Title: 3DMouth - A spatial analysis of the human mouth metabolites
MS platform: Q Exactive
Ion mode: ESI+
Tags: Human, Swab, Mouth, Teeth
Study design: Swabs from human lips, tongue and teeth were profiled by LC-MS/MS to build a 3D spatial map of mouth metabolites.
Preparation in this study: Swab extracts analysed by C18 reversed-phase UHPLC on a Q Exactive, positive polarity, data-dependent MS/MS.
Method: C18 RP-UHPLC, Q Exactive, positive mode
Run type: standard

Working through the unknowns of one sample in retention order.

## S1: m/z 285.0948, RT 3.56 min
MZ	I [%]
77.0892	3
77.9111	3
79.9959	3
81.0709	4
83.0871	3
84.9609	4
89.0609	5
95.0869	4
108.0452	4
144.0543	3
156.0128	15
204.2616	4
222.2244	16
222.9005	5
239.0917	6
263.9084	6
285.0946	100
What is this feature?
Tentative composition C11H18NaO7+. This ion alone may not settle the call.

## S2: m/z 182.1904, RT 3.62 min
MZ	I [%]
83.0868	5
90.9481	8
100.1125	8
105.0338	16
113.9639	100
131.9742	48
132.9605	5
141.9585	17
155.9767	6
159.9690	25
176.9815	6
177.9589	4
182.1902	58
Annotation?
Composition C12H24N+; not identified further. Much of the strong signal is not assigned to this ion.

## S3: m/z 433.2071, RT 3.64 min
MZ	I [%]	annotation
83.0496	7	C5H7O+
111.0443	16	C6H7O2+
127.0754	5	C7H11O2+
129.0546	4	C6H9O3+
155.0701	100	C8H11O3+
156.0735	11
173.0807	21	C8H13O4+
217.1068	14	C10H17O5+
389.1800	8	C18H29O9+ (C2H4O lost)
433.2064	31	precursor
Annotation?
[M+H]+ of C20H32O10; best candidate, uncertain: 1,4,7,14,17,20-hexaoxacyclohexacosane-8,13,21,26-tetrone, O=C1CCCCC(=O)OCCOCCOC(=O)CCCCC(=O)OCCOCCO1. Likely class: Carboxylic acids and derivatives.
Possible structures for C20H32O10 [M+H]+ (probability): 1,4,7,14,17,20-hexaoxacyclohexacosane-8,13,21,26-tetrone, O=C1CCCCC(=O)OCCOCCOC(=O)CCCCC(=O)OCCOCCO1: 67%; not listed: 33%

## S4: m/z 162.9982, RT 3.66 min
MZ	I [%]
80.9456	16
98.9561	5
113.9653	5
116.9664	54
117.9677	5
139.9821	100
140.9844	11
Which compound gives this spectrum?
Reads as inorganic or metal-containing ion.

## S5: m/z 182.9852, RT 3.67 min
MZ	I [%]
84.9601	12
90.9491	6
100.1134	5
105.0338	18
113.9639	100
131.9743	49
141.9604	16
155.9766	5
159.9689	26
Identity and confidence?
Reads as inorganic or metal-containing ion.

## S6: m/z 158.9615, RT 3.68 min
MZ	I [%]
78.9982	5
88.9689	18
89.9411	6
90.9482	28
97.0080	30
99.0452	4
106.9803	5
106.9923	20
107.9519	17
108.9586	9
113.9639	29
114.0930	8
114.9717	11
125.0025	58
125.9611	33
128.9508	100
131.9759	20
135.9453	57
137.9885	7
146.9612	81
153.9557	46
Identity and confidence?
Reads as inorganic or metal-containing ion.

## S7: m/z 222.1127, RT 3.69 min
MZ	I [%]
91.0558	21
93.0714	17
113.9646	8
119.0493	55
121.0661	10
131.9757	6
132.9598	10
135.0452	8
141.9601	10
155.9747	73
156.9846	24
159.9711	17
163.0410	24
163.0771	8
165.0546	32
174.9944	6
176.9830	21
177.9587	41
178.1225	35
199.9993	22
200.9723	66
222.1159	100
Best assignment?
Losses from the precursor: CO2 to 178.1225, C3H9N to 163.0410, C5H7NO3 to 93.0714. Small ions: 93.0714 C7H9+. No confident formula. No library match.

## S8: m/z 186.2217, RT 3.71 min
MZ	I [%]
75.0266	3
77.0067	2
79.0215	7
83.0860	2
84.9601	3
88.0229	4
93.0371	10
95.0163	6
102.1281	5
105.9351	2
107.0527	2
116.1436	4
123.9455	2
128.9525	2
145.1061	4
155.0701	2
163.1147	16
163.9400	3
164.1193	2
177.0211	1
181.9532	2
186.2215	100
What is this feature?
Tentative composition C12H28N+. Possibly formed in the source.

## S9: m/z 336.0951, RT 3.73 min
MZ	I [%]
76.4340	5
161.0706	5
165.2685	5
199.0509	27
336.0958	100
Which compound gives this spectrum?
C16H15N3NaO4+; most likely C16H15N3O4 as [M+Na]+. No structure assigned. This scan alone may not settle the call.

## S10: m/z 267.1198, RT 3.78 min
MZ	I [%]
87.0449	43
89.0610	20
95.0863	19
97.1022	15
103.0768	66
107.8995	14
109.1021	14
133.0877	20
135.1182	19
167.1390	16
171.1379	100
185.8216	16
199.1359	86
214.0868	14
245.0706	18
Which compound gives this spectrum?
Small ions: 135.1182 C10H15+, 109.1021 C8H13+, 103.0768 C5H11O2+, 97.1022 C7H13+, 95.0863 C7H11+, 89.0610 C4H9O2+, 87.0449 C4H7O2+. Often a marker: 89.0610 (polyethylene glycol unit); isomers are possible. No confident formula. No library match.

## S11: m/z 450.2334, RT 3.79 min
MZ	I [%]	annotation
83.0497	6	C5H7O+
111.0443	15	C6H7O2+
129.0562	5	C6H9O3+
155.0702	100	C8H11O3+
156.0758	8
173.0808	21	C8H13O4+
174.0869	4
217.1103	15
389.1795	9	C18H29O9+ (C2H7NO lost)
433.2065	87	C20H33O10+ (NH3 lost)
434.2099	28
435.2203	4
What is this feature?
[M+NH4]+ of C20H32O10, probably 1,4,7,14,17,20-hexaoxacyclohexacosane-8,13,21,26-tetrone, O=C1CCCCC(=O)OCCOCCOC(=O)CCCCC(=O)OCCOCCO1. Likely class: Carboxylic acids and derivatives.
Possible structures for C20H32O10 [M+NH4]+ (probability): 1,4,7,14,17,20-hexaoxacyclohexacosane-8,13,21,26-tetrone, O=C1CCCCC(=O)OCCOCCOC(=O)CCCCC(=O)OCCOCCO1: 74%; not listed: 26%

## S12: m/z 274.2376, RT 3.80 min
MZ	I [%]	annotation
128.1435	8	C8H18N+
210.2215	100	C14H28N+ (CH2O2 + H2O lost)
211.2250	20
228.2319	29	C14H30NO+ (CH2O2 lost)
229.2356	5
256.2274	7	C15H30NO2+ (H2O lost)
274.2373	81	precursor
Identity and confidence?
C15H32NO3+; most likely C15H31NO3 as [M+H]+. No structure assigned. This scan alone may not settle the call.

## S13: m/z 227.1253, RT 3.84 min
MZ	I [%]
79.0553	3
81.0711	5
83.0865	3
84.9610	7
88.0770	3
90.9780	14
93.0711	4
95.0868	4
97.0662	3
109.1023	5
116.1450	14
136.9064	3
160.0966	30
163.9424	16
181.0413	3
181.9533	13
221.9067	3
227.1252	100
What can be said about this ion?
Reads as inorganic or metal-containing ion. This scan alone may not settle the call.

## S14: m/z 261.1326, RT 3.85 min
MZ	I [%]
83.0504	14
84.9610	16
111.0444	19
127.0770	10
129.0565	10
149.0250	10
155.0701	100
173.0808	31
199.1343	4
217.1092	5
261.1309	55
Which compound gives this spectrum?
Likely magnesium adduct ion: MgC12H19N3O2+.

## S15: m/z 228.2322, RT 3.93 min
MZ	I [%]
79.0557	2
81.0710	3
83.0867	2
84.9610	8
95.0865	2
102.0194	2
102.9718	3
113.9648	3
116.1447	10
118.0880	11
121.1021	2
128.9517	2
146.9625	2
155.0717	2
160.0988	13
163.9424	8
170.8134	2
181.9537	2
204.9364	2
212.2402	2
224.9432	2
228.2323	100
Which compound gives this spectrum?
Tentative composition C14H30NO+. This scan alone may not settle the call.

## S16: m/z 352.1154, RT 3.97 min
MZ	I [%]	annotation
306.0784	1
324.0894	1
334.1043	16	C18H17NNaO4+ (H2O lost)
335.1146	3
352.1150	100	precursor
Identity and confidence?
C18H19NNaO5+; most likely C18H19NO5 as [M+Na]+. No structure assigned.

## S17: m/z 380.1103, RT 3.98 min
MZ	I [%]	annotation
284.0917	8
312.1227	100
313.1258	23
334.1046	66	C18H17NNaO4+ (CH2O2 lost)
335.1076	15
What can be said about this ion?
Tentative composition C19H19NNaO6+. This ion alone may not settle the call.

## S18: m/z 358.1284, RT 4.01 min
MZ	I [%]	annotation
266.0808	29	C16H12NO3+ (C3H8O3 lost)
267.0880	6	C13H15O6+ (C6H5N lost)
284.0911	20	C16H14NO4+ (C3H6O2 lost)
312.0866	52	C17H14NO5+ (C2H6O lost)
313.0896	13
330.0970	100	C17H16NO6+ (C2H4 lost)
331.1011	22
Which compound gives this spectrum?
C19H20NO6+; most likely C19H19NO6 as [M+H]+. No structure assigned.
Possible structures for C19H19NO6 [M+H]+ (probability): CCOC(=O)c1cn2c(cc1=O)-c1cc3c(cc1CC2)OCC(O)CO3: 10%; not listed: 90%

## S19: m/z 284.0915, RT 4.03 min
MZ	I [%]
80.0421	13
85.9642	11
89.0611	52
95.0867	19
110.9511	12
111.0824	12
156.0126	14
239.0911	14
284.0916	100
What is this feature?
Small ions: 111.0824 C7H11O+, 95.0867 C7H11+, 89.0611 C4H9O2+. Often a marker: 89.0611 (polyethylene glycol unit); isomers are possible. No confident formula. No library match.

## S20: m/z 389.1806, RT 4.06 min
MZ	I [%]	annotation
83.0497	8	C5H7O+
111.0443	17	C6H7O2+
127.0754	6	C7H11O2+
129.0547	5	C6H9O3+
149.0233	68	C8H5O3+
155.0702	100	C8H11O3+
156.0737	9
167.0338	6	C8H7O4+
173.0808	31	C8H13O4+
217.1069	17	C10H17O5+
261.1330	6	C12H21O6+
345.1534	5	C16H25O8+ (C2H4O lost)
389.1802	37	precursor
What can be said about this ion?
[M+H]+ of C18H28O9; best candidate, uncertain: 1,4,7,14,17-pentaoxacyclotricosane-8,13,18,23-tetrone, O=C1CCCCC(=O)OCCOC(=O)CCCCC(=O)OCCOCCO1.
Possible structures for C18H28O9 [M+H]+ (probability): 1,4,7,14,17-pentaoxacyclotricosane-8,13,18,23-tetrone, O=C1CCCCC(=O)OCCOC(=O)CCCCC(=O)OCCOCCO1: 65%; not listed: 35%

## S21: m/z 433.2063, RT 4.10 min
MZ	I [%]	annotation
83.0497	6	C5H7O+
111.0443	15	C6H7O2+
127.0754	5	C7H11O2+
129.0547	5	C6H9O3+
155.0702	100	C8H11O3+
156.0735	10
173.0807	22	C8H13O4+
200.2371	15
217.1068	15	C10H17O5+
389.1802	8	C18H29O9+ (C2H4O lost)
433.2065	31	precursor
What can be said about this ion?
[M+H]+ of C20H32O10; best candidate, uncertain: 1,4,7,14,17,20-hexaoxacyclohexacosane-8,13,21,26-tetrone, O=C1CCCCC(=O)OCCOCCOC(=O)CCCCC(=O)OCCOCCO1. Likely class: Carboxylic acids and derivatives.
Possible structures for C20H32O10 [M+H]+ (probability): 1,4,7,14,17,20-hexaoxacyclohexacosane-8,13,21,26-tetrone, O=C1CCCCC(=O)OCCOCCOC(=O)CCCCC(=O)OCCOCCO1: 67%; not listed: 33%

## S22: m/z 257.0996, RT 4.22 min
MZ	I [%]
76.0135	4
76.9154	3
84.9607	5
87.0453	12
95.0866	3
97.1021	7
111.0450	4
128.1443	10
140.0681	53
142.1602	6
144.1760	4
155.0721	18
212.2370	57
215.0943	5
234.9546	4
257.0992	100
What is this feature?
Tentative composition C10H18NaO6+. This ion alone may not settle the call.
